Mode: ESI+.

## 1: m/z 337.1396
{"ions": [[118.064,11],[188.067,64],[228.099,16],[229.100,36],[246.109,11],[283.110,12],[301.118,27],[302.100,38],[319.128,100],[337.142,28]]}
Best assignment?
Ion formula probably C16H21N2O6+. Confidence 0.57. Retention time: 2.3 min.
Assigned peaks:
- 337.142 = C16H21N2O6+ (precursor)
- 319.128 = C16H19N2O5+ loss of H2O
- 302.100 = C16H16NO5+ loss of H2O + NH3
- 301.118 = C16H17N2O4+ loss of 2 H2O
- 228.099 = C11H16O5+•

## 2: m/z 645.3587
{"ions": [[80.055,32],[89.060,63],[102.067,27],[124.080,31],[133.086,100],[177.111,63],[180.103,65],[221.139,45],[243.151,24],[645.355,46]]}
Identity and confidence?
By mass alone: 133.086 C6H13O3+, 89.060 C4H9O2+. Retention time: 4.5 min.

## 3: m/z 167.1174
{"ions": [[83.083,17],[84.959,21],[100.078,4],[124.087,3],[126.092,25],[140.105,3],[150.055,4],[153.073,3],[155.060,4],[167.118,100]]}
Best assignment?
Ion formula probably C9H15N2O+. A better scan would help confirm this. Retention time: 2.9 min.

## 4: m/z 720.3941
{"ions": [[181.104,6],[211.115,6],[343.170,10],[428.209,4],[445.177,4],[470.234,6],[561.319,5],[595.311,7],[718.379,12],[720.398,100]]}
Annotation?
Unknown. Retention time: 4.2 min.

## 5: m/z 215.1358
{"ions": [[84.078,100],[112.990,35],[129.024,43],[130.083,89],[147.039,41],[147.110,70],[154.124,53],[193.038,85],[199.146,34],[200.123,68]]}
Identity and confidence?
Unknown. Retention time: 0.8 min.

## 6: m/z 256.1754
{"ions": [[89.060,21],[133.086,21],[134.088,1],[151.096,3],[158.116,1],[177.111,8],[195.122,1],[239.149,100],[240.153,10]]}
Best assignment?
[M+NH4]+ of C10H22O6; probably pentaethylene glycol, OCCOCCOCCOCCOCCO or a near isomer. Class: Organooxygen compounds. Confidence 0.73. Retention time: 2.4 min.
Candidates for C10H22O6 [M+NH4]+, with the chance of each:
- pentaethylene glycol, OCCOCCOCCOCCOCCO, p=0.45
- something else, p=0.55
Assigned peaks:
- 239.149 = C10H23O6+ loss of NH3
- 133.086 = C6H13O3+ loss of C4H13NO3
- 89.060 = C4H9O2+ loss of C6H17NO4

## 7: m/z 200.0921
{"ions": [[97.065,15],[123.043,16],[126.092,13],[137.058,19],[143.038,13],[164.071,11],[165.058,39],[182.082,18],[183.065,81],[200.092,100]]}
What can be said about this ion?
Composition C9H14NO4+; not identified further. Retention time: 2.3 min.

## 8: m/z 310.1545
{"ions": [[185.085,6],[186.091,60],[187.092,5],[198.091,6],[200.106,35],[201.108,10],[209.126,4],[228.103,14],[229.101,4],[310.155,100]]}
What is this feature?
Likely formula C18H19N3O2 ([M+H]+, ion C18H20N3O2+). A better scan would help confirm this. Confidence 0.89. Retention time: 2.8 min.
Candidates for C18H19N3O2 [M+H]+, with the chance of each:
- Cc1nccn1CC1CCc2c(c3cccc(O)c3n2C)C1=O, p=0.17
- Cc1nccn1CC1CCc2c(c3cc(O)ccc3n2C)C1=O, p=0.11
- Cc1nccn1CC1CCc2c(c3ccc(O)cc3n2C)C1=O, p=0.11
- something else, p=0.61
Assigned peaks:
- 310.155 = C18H20N3O2+ (precursor)
- 200.106 = C13H14NO+ loss of C5H6N2O
- 198.091 = C13H12NO+ loss of C5H8N2O
- 186.091 = C12H12NO+ loss of C6H8N2O

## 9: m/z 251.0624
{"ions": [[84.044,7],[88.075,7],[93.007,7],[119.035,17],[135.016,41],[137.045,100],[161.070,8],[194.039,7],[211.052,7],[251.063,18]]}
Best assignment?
Likely formula C9H12N2O5 ([M+Na]+, ion C9H12N2NaO5+). This ion alone may not settle the call. Confidence 0.76. Retention time: 0.8 min.
Assigned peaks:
- 251.063 = C9H12N2NaO5+ (precursor)
- 135.016 = C4H4N2NaO2+ loss of C5H8O3
- 93.007 = C4HN2O+ loss of C5H11NaO4
- 88.075 = C4H10NO+ loss of C5H2NNaO4
- 84.044 = C4H6NO+ loss of C5H6NNaO4

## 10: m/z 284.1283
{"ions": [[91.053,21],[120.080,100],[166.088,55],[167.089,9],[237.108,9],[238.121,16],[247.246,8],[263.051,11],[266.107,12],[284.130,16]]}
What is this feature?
Ion formula probably C17H18NO3+. A better scan would help confirm this. Retention time: 4.2 min.

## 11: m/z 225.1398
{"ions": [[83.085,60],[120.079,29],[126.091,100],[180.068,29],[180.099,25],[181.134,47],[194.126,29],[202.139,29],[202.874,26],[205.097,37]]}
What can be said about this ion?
By mass alone: 83.085 C6H11+. Retention time: 3.2 min.

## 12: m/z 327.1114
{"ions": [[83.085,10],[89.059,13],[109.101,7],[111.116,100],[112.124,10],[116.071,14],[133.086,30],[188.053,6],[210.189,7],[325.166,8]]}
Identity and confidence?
By mass alone: 133.086 C6H13O3+, 116.071 C5H10NO2+, 111.116 C8H15+, 109.101 C8H13+, 89.059 C4H9O2+, 83.085 C6H11+. Retention time: 2.7 min.

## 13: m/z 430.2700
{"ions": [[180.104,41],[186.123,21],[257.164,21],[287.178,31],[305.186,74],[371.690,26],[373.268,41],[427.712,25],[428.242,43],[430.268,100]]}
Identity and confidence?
Ion formula probably C24H36N3O4+. Retention time: 4.2 min.

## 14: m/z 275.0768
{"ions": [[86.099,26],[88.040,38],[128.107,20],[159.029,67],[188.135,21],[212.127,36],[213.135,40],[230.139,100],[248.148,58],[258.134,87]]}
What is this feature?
Not annotated. Retention time: 0.9 min.

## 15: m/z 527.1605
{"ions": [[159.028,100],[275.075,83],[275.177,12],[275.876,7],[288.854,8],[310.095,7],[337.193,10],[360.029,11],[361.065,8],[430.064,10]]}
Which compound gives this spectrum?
Candidate ion formulas, none certain: C23H32N2O8PS+ 0.12. Retention time: 1.2 min.

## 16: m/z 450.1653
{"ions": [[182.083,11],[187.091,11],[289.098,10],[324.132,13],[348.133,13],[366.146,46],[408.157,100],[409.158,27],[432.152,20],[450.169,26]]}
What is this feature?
Candidate ion formulas, none certain: C20H30NNaO7P+ 0.38. Retention time: 2.9 min.

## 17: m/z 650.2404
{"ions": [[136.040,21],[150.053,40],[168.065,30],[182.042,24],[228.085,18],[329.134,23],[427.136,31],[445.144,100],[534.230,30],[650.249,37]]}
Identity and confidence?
Ion formula probably C26H40N3O16+. Confidence 0.63. Retention time: 2.4 min.
Assigned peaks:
- 534.230 = C22H36N3O12+ loss of C4H4O4
- 445.144 = C18H25N2O11+
- 427.136 = C23H23O8+
- 329.134 = C14H21N2O7+
- 168.065 = C8H10NO3+
- 136.040 = C7H6NO2+

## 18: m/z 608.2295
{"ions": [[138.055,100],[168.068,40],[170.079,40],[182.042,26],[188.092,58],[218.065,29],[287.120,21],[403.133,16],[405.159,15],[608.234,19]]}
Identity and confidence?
Ion formula probably C24H38N3O15+. Confidence 0.58. Retention time: 2.2 min.
Assigned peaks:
- 608.234 = C24H38N3O15+ (precursor)
- 405.159 = C14H29O13+
- 403.133 = C16H23N2O10+
- 218.065 = C8H12NO6+
- 188.092 = C8H14NO4+
- 168.068 = C11H8N2+•
- 138.055 = C7H8NO2+

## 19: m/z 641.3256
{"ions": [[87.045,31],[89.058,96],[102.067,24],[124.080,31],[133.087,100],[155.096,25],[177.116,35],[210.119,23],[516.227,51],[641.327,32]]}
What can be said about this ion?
By mass alone: 87.045 C4H7O2+. Retention time: 4.6 min.

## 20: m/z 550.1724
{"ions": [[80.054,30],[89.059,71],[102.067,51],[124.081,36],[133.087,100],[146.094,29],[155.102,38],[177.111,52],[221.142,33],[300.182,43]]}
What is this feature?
By mass alone: 89.059 C4H9O2+. Retention time: 4.5 min.

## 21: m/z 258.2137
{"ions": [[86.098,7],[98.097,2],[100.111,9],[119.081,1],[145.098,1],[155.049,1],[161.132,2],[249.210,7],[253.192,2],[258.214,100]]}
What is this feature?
Unknown. Retention time: 3.7 min.

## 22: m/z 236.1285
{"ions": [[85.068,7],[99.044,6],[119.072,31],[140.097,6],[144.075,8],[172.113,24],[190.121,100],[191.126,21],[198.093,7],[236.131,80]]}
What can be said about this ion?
Precursor loses CH2O2 + H2O to 172.113. By mass alone: 99.044 C5H7O2+. Retention time: 2.3 min.

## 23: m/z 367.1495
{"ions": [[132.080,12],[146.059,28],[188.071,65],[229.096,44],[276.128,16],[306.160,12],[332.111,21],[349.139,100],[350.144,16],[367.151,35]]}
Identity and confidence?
[M+H]+ of C17H22N2O7; probably 1-beta-D-Glucopyranosyl-L-tryptophan, NC(Cc1cn(C2OC(CO)C(O)C(O)C2O)c2ccccc12)C(=O)O or a near isomer. Confidence 0.81. Retention time: 2.2 min.
Candidates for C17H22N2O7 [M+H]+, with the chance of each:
- Tryptophan 2-C-mannoside, NC(Cc1c(C2OC(CO)C(O)C(O)C2O)[nH]c2ccccc12)C(=O)O, p=0.30
- 1-beta-D-Glucopyranosyl-L-tryptophan, NC(Cc1cn(C2OC(CO)C(O)C(O)C2O)c2ccccc12)C(=O)O, p=0.22
- O=C(O)C1Cc2c([nH]c3ccccc23)C(C(O)C(O)C(O)C(O)CO)N1, p=0.03
- something else, p=0.45
Assigned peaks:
- 367.151 = C17H23N2O7+ (precursor)
- 349.139 = C17H21N2O6+ loss of H2O
- 332.111 = C17H18NO6+ loss of H2O + NH3
- 229.096 = C13H13N2O2+ loss of C4H10O5
- 146.059 = C9H8NO+
- 132.080 = C9H10N+

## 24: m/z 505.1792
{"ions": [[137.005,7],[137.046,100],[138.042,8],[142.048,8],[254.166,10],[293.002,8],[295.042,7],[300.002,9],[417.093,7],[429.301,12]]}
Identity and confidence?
[2M+H]+ of C10H12N4O4; a weak lead is Deoxyinosine, O=c1[nH]cnc2c1ncn2C1CC(O)C(CO)O1 or something close to it. This ion alone may not settle the call. Confidence 0.53. Retention time: 1.3 min.
Assigned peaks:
- 295.042 = C9H7N6O6+

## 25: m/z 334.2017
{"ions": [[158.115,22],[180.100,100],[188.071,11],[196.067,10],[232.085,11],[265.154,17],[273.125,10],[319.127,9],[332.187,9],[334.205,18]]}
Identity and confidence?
Ion formula probably C19H28NO4+. Much of the strong signal is not assigned to this ion. Retention time: 2.7 min.

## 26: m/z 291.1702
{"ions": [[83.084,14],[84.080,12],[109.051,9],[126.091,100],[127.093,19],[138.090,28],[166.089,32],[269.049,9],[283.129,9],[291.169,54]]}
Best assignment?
Likely formula C16H22N2O3 ([M+H]+, ion C16H23N2O3+). Confidence 0.86. Retention time: 3.4 min.
Assigned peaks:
- 291.169 = C16H23N2O3+ (precursor)
- 138.090 = C8H12NO+ loss of C8H11NO2
- 126.091 = C7H12NO+ loss of C9H11NO2
- 84.080 = C5H10N+

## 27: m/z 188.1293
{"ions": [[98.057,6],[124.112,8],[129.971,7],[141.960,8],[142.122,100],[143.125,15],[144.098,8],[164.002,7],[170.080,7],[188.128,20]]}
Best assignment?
Precursor loses CH2O2 to 142.122. By mass alone: 142.122 C8H16NO+, 124.112 C8H14N+. Retention time: 0.9 min.

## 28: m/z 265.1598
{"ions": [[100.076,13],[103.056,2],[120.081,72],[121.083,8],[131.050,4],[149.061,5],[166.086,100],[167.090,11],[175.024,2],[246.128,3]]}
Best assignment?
By mass alone: 100.076 C5H10NO+. Retention time: 1.2 min.

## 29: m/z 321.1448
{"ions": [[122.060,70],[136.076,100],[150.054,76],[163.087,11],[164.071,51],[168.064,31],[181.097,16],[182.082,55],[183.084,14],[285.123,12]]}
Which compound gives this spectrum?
Composition C16H21N2O5+; not identified further. A better scan would help confirm this. Confidence 0.95. Retention time: 2.9 min.
Assigned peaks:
- 285.123 = C16H17N2O3+ loss of 2 H2O
- 182.082 = C9H12NO3+ loss of C7H9NO2
- 181.097 = C9H13N2O2+ loss of C7H8O3
- 168.064 = C8H10NO3+ loss of C8H11NO2
- 164.071 = C9H10NO2+ loss of C7H11NO3
- 150.054 = C8H8NO2+ loss of C8H13NO3
- 136.076 = C8H10NO+ loss of C8H11NO4
- 122.060 = C7H8NO+ loss of C9H13NO4

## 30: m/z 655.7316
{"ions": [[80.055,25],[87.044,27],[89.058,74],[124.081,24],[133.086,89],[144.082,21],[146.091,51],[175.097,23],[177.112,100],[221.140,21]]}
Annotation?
By mass alone: 133.086 C6H13O3+, 87.044 C4H7O2+. Retention time: 4.6 min.

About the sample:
Organism or sample type: Homo sapiens
Acquired on: maXis
Study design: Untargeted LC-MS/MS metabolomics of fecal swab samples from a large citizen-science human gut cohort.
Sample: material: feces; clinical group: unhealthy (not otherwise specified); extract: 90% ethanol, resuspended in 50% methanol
Dataset: AmericanGut3K dataset
MassIVE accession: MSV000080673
